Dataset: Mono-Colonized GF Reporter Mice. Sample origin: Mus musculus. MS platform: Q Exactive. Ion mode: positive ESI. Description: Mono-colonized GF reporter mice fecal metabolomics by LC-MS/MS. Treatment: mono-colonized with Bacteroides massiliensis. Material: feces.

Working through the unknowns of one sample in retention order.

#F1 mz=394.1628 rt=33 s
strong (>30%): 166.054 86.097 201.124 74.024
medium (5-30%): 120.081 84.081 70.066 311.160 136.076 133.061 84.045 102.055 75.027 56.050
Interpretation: By mass alone: 136.076 C8H10NO+, 120.081 C8H10N+, 102.055 C4H8NO2+, 86.097 C5H12N+, 84.081 C5H10N+, 84.045 C4H6NO+, 74.024 C2H4NO2+, 70.066 C4H8N+, 56.050 C3H6N+. Possible markers: 120.081 (phenylalanine immonium), 86.097 (leucine or isoleucine immonium), 84.081 (lysine or pipecolate immonium).

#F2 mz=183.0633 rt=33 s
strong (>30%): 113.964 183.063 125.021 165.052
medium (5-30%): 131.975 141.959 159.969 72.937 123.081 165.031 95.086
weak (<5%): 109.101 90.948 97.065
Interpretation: Ion formula C7H12NaO4+; adduct and structure open. This ion alone may not settle the call. Some main peaks are unassigned, so the spectrum may be mixed.

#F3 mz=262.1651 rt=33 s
strong (>30%): 84.045 86.097 197.129 84.081 97.065 [C6H9O+] 70.029 243.134 132.102 120.081 102.055 129.066
medium (5-30%): 130.050 148.061 262.166 [precursor]
Interpretation: Ion formula C12H24NO5+; adduct and structure open. This scan alone may not settle the call. Estimated probability 0.96.
